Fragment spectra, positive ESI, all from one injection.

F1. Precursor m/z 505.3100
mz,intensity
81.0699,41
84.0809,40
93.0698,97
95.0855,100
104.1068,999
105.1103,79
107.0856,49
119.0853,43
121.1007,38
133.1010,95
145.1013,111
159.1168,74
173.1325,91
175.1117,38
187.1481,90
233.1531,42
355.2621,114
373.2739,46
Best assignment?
Tentative formulas, best first: C28H45N2O4S+, score 0.11. Low-mass fragments fit 173.1325 C13H17+, 159.1168 C12H15+, 145.1013 C11H13+, 133.1010 C10H13+, 104.1068 C5H14NO+, 95.0855 C7H11+, 93.0698 C7H9+. Often a marker: 104.1068 (choline); isomers are possible. RT 270 s.

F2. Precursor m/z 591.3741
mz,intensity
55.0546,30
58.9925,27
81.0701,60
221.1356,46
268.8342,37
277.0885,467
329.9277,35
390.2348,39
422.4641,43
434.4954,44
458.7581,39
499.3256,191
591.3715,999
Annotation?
Low-mass fragments fit 81.0701 C6H9+, 55.0546 C4H7+. RT 373 s.

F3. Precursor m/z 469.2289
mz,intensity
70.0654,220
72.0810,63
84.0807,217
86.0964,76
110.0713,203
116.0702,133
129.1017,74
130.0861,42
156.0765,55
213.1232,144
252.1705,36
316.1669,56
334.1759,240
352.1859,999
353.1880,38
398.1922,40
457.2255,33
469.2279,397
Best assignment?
Best ion formula, uncertain: C21H33N4O8+. This spectrum alone may not be enough to confirm it. RT 139 s.
Fragment ions: m/z 469.2279 C21H33N4O8+ precursor; m/z 352.1859 C17H26N3O5+ (loss of C4H7NO3); m/z 334.1759 C17H24N3O4+ (loss of C4H9NO4); m/z 213.1232 C10H17N2O3+; m/z 156.0765 C6H10N3O2+; m/z 130.0861 C6H12NO2+; m/z 129.1017 C6H13N2O+; m/z 116.0702 C5H10NO2+; m/z 110.0713 C5H8N3+; m/z 86.0964 C5H12N+; m/z 84.0807 C5H10N+; m/z 72.0810 C4H10N+; m/z 70.0654 C4H8N+

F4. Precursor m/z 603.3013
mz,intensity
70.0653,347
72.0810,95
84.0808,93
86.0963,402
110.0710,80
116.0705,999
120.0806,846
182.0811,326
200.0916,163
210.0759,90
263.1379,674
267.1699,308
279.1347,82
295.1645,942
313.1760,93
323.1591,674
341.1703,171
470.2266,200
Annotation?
Likely formula C30H42N4O9 ([M+H]+, ion C30H43N4O9+). Likely class: Carboxylic acids and derivatives. RT 214 s.
Fragment ions: m/z 470.2266 C25H32N3O6+ (loss of C5H11NO3); m/z 341.1703 C16H25N2O6+; m/z 323.1591 C16H23N2O5+; m/z 313.1760 C15H25N2O5+; m/z 295.1645 C15H23N2O4+; m/z 279.1347 C14H19N2O4+; m/z 267.1699 C14H23N2O3+; m/z 263.1379 C14H19N2O3+; m/z 210.0759 C10H12NO4+; m/z 200.0916 C9H14NO4+; m/z 182.0811 C9H12NO3+; m/z 120.0806 C8H10N+; m/z 116.0705 C5H10NO2+; m/z 110.0710 C5H8N3+; m/z 86.0963 C5H12N+; m/z 84.0808 C5H10N+; m/z 72.0810 C4H10N+; m/z 70.0653 C4H8N+

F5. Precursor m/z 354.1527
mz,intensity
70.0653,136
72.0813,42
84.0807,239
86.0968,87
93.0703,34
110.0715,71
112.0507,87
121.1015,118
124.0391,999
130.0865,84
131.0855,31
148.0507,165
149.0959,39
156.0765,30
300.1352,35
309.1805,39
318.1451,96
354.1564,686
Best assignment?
Low-mass fragments fit 130.0865 C6H12NO2+, 124.0391 C6H6NO2+, 121.1015 C9H13+, 112.0507 C4H6N3O+, 110.0715 C5H8N3+, 86.0968 C5H12N+, 84.0807 C5H10N+, 70.0653 C4H8N+. Often a marker: 84.0807 (lysine or pipecolate immonium); isomers are possible. RT 130 s.

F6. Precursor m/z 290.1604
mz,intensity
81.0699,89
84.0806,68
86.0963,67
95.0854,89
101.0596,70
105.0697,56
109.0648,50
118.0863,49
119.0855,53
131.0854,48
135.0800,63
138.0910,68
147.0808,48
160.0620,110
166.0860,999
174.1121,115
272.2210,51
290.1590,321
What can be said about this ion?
Tentative formulas, best first: C14H20N5O2+, score 0.45. Low-mass fragments fit 174.1121 C8H16NO3+, 160.0620 C7H6N5+, 138.0910 C8H12NO+, 101.0596 C5H9O2+, 95.0854 C7H11+, 86.0963 C5H12N+, 84.0806 C5H10N+, 81.0699 C6H9+. RT 181 s.

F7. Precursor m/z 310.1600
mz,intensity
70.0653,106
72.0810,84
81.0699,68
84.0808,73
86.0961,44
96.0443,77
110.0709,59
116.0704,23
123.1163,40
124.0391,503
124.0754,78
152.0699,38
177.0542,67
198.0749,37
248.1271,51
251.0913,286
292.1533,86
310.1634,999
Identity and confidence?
Low-mass fragments fit 124.0754 C7H10NO+, 124.0391 C6H6NO2+, 123.1163 C9H15+, 110.0709 C5H8N3+, 96.0443 C5H6NO+, 86.0961 C5H12N+, 84.0808 C5H10N+, 81.0699 C6H9+, 72.0810 C4H10N+, 70.0653 C4H8N+. Often a marker: 70.0653 (proline immonium); isomers are possible. RT 148 s.

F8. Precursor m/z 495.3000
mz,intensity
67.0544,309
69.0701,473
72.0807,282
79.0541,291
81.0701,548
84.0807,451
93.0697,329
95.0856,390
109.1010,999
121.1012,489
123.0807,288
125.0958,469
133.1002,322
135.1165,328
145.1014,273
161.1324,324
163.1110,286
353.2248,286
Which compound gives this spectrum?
Tentative formulas, best first: C33H39N2O2+, score 0.46. Low-mass fragments fit 161.1324 C12H17+, 145.1014 C11H13+, 135.1165 C10H15+, 125.0958 C8H13O+, 123.0807 C8H11O+, 121.1012 C9H13+, 109.1010 C8H13+, 95.0856 C7H11+, 93.0697 C7H9+, 84.0807 C5H10N+, 81.0701 C6H9+, 79.0541 C6H7+, 72.0807 C4H10N+, 69.0701 C5H9+, 67.0544 C5H7+. Often a marker: 84.0807 (lysine or pipecolate immonium); isomers are possible. RT 294 s.

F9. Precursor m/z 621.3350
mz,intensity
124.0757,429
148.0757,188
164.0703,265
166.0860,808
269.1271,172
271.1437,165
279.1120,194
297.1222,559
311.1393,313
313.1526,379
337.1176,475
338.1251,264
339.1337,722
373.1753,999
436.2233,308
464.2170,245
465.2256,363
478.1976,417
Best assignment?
Low-mass fragments fit 124.0757 C7H10NO+. RT 229 s.

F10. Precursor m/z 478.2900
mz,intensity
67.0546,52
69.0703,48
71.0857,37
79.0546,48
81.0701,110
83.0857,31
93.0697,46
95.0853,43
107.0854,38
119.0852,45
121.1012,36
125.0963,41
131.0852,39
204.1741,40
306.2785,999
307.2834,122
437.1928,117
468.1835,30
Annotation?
Tentatively GP-NAE 18:2, CCCCCC=CCC=CCCCCCCCC(=O)NCCOP(=O)(O)OCC(O)CO or a related isomer (C23H44NO7P, [M+H]+). RT 348 s.
Ranked candidates for C23H44NO7P [M+H]+: GP-NAE 18:2, CCCCCC=CCC=CCCCCCCCC(=O)NCCOP(=O)(O)OCC(O)CO: 0.64; not listed: 0.36
Fragment ions: m/z 306.2785 C20H36NO+ (loss of C3H9O6P); m/z 125.0963 C8H13O+; m/z 119.0852 C9H11+; m/z 95.0853 C7H11+; m/z 93.0697 C7H9+; m/z 81.0701 C6H9+; m/z 79.0546 C6H7+; m/z 69.0703 C5H9+; m/z 67.0546 C5H7+

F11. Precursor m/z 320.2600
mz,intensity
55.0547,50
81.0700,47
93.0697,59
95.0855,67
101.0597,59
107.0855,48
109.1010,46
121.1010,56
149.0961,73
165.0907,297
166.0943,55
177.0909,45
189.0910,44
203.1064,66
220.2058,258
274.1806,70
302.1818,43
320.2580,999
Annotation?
Low-mass fragments fit 149.0961 C10H13O+, 121.1010 C9H13+, 109.1010 C8H13+, 107.0855 C8H11+, 101.0597 C5H9O2+, 95.0855 C7H11+, 93.0697 C7H9+, 81.0700 C6H9+, 55.0547 C4H7+. RT 295 s.

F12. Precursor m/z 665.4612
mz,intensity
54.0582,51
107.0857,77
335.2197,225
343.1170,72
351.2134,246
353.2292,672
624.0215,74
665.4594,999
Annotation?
Likely formula C36H66O9 ([M+Na]+, ion C36H66NaO9+). Likely class: Fatty Acyls. RT 381 s.
Fragment ions: m/z 665.4594 C36H66NaO9+ precursor; m/z 353.2292 C18H34NaO5+; m/z 351.2134 C18H32NaO5+; m/z 335.2197 C18H32NaO4+; m/z 107.0857 C8H11+

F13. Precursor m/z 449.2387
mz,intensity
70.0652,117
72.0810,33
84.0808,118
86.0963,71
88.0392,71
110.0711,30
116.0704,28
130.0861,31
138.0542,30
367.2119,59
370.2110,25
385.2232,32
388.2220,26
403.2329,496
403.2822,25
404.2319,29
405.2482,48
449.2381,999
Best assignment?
Tentative formulas, best first: C22H33N4O6+, score 0.67. The first would be C22H32N4O6 as [M+H]+. Under C22H33N4O6+: fragments: 405.2482 C21H33N4O4+, 403.2329 C21H31N4O4+, 388.2220 C21H30N3O4+, 385.2232 C21H29N4O3+, 370.2110 C21H28N3O3+, 138.0542 C7H8NO2+, 130.0861 C6H12NO2+, 116.0704 C5H10NO2+, 110.0711 C5H8N3+, 88.0392 C3H6NO2+, 86.0963 C5H12N+, 84.0808 C5H10N+, 72.0810 C4H10N+, 70.0652 C4H8N+. Losses from the precursor: CH2O2 to 403.2329. RT 170 s.

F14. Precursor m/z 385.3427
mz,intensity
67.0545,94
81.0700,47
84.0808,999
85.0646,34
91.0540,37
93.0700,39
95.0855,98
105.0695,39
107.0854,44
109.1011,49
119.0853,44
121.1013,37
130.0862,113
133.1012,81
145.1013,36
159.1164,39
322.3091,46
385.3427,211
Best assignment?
Likely formula C22H44N2O3 ([M+H]+, ion C22H45N2O3+). RT 370 s.
Ranked candidates for C22H44N2O3 [M+H]+: 2-amino-6-(hexadecanoylamino)hexanoic acid, CCCCCCCCCCCCCCCC(=O)NCCCCC(N)C(=O)O: 0.14; not listed: 0.86
Fragment ions: m/z 385.3427 C22H45N2O3+ precursor; m/z 322.3091 C21H40NO+ (loss of CH5NO2); m/z 133.1012 C10H13+; m/z 130.0862 C6H12NO2+; m/z 119.0853 C9H11+; m/z 109.1011 C8H13+; m/z 107.0854 C8H11+; m/z 95.0855 C7H11+; m/z 84.0808 C5H10N+; m/z 81.0700 C6H9+; m/z 67.0545 C5H7+

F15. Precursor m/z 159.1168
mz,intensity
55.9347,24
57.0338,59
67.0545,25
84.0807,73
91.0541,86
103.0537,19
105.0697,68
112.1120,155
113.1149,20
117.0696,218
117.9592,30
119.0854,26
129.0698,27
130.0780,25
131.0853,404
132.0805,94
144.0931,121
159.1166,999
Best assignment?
Losses from the precursor: C2H4 to 131.0853, C3H6 to 117.0696, C5H8 to 91.0541. Low-mass fragments fit 131.0853 C10H11+, 129.0698 C10H9+, 119.0854 C9H11+, 117.0696 C9H9+, 105.0697 C8H9+, 91.0541 C7H7+, 67.0545 C5H7+. Often a marker: 91.0541 (benzyl or tropylium); isomers are possible. RT 180 s.

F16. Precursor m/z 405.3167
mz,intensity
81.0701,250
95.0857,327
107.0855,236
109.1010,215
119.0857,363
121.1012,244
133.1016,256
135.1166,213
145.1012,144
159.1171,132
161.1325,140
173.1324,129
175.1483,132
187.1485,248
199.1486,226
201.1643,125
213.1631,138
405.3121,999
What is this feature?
Low-mass fragments fit 173.1324 C13H17+, 161.1325 C12H17+, 159.1171 C12H15+, 145.1012 C11H13+, 135.1166 C10H15+, 133.1016 C10H13+, 121.1012 C9H13+, 119.0857 C9H11+, 109.1010 C8H13+, 107.0855 C8H11+, 95.0857 C7H11+, 81.0701 C6H9+. RT 364 s.

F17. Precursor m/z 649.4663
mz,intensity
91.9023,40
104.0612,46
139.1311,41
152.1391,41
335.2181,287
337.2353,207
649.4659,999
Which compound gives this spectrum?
Best ion formula, uncertain: C38H65O8+. This ion alone may not settle the call. RT 405 s.

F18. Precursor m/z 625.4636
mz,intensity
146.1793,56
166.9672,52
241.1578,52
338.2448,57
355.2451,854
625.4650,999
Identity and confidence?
Likely formula C34H66O8 ([M+Na]+, ion C34H66NaO8+). Likely class: Fatty Acyls. This ion alone may not settle the call. RT 374 s.
Fragment ions: m/z 625.4650 C34H66NaO8+ precursor; m/z 355.2451 C18H36NaO5+; m/z 241.1578 C17H21O+

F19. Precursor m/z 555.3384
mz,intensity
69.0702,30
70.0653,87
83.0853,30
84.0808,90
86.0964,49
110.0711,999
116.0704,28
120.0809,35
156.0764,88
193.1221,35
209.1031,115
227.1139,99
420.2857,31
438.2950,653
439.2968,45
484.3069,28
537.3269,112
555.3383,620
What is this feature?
Tentative formulas, best first: C27H47N4O8+, score 0.68. The first would be C27H46N4O8 as [M+H]+. Under C27H47N4O8+: peaks explained: 537.3269 C27H45N4O7+, 438.2950 C23H40N3O5+, 227.1139 C9H15N4O3+, 209.1031 C9H13N4O2+, 156.0764 C6H10N3O2+, 110.0711 C5H8N3+, 86.0964 C5H12N+, 84.0808 C5H10N+, 70.0653 C4H8N+. Losses from the precursor: H2O to 537.3269. RT 216 s.

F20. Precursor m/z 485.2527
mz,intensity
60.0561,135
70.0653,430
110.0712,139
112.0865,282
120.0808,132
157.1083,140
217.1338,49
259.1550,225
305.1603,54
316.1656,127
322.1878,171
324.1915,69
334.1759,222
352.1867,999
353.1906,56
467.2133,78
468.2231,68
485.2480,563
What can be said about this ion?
Tentative formulas, best first: C21H37N6O5S+, score 0.22. Low-mass fragments fit 157.1083 C6H13N4O+, 120.0808 C8H10N+, 112.0865 C5H10N3+, 110.0712 C5H8N3+, 70.0653 C4H8N+. Often a marker: 70.0653 (proline immonium); isomers are possible. RT 123 s.

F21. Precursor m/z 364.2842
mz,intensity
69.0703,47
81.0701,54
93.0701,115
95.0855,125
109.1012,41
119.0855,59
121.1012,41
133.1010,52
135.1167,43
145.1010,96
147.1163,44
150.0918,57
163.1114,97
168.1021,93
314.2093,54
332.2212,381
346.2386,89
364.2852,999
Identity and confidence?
Ion formula C22H38NO3+; adduct and structure open. RT 288 s.
Fragment ions: m/z 364.2852 C22H38NO3+ precursor; m/z 168.1021 C9H14NO2+ (loss of C13H24O); m/z 163.1114 C11H15O+; m/z 150.0918 C9H12NO+; m/z 147.1163 C11H15+; m/z 145.1010 C11H13+; m/z 135.1167 C10H15+; m/z 133.1010 C10H13+; m/z 121.1012 C9H13+; m/z 119.0855 C9H11+; m/z 109.1012 C8H13+; m/z 95.0855 C7H11+; m/z 93.0701 C7H9+; m/z 81.0701 C6H9+; m/z 69.0703 C5H9+

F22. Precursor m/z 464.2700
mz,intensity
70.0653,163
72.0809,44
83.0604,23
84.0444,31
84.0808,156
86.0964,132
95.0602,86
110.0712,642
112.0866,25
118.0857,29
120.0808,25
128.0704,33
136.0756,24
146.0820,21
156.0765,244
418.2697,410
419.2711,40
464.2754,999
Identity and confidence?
Low-mass fragments fit 156.0765 C6H10N3O2+, 128.0704 C6H10NO2+, 110.0712 C5H8N3+, 95.0602 C5H7N2+, 86.0964 C5H12N+, 84.0808 C5H10N+, 72.0809 C4H10N+, 70.0653 C4H8N+. Often a marker: 110.0712 (histidine immonium), 86.0964 (leucine or isoleucine immonium), 84.0808 (lysine or pipecolate immonium); isomers are possible. RT 175 s.

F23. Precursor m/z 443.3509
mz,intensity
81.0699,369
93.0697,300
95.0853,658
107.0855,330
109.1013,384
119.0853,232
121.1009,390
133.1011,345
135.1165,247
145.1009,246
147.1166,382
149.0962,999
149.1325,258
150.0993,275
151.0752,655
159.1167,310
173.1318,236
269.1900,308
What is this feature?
Likely formula C29H46O3 ([M+H]+, ion C29H47O3+). Likely class: Prenol lipids. RT 310 s.
Fragment ions: m/z 269.1900 C19H25O+ (loss of C10H22O2); m/z 173.1318 C13H17+; m/z 159.1167 C12H15+; m/z 151.0752 C9H11O2+; m/z 149.1325 C11H17+; m/z 149.0962 C10H13O+; m/z 147.1166 C11H15+; m/z 145.1009 C11H13+; m/z 135.1165 C10H15+; m/z 133.1011 C10H13+; m/z 121.1009 C9H13+; m/z 119.0853 C9H11+; m/z 109.1013 C8H13+; m/z 107.0855 C8H11+; m/z 95.0853 C7H11+; m/z 93.0697 C7H9+; m/z 81.0699 C6H9+

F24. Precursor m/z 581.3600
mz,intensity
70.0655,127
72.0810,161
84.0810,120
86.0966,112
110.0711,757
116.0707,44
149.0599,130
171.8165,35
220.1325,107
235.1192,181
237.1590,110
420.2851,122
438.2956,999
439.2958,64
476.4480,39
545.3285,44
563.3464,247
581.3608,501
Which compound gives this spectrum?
Low-mass fragments fit 110.0711 C5H8N3+, 86.0966 C5H12N+, 84.0810 C5H10N+, 72.0810 C4H10N+, 70.0655 C4H8N+. Often a marker: 110.0711 (histidine immonium); isomers are possible. RT 210 s.

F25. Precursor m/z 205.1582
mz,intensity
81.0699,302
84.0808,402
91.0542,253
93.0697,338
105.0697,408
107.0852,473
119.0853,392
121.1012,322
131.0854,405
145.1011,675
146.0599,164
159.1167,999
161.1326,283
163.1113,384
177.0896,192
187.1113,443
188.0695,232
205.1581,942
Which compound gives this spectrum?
Losses from the precursor: C3H6 to 163.1113, C2H6O to 159.1167. Low-mass fragments fit 163.1113 C11H15O+, 161.1326 C12H17+, 159.1167 C12H15+, 145.1011 C11H13+, 131.0854 C10H11+, 121.1012 C9H13+, 119.0853 C9H11+, 107.0852 C8H11+, 105.0697 C8H9+, 93.0697 C7H9+, 91.0542 C7H7+, 81.0699 C6H9+. Often a marker: 91.0542 (benzyl or tropylium); isomers are possible. RT 142 s.

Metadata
Source: Mus musculus
Acquired on: Q Exactive
Sample: method: C18 reverse phase, positive mode, Q Exactive; material: stool; time: post stress; sleep: ad libitum; strain: C57BL/6N; extract: methanol-water (1:1); treatment: MV; latitude and longitude as deposited: 42.06 N, 87.67 W
Data set: ONR Primary - Stool
Tags: sleep, GNPS, ONR, Stool, Metabolomics
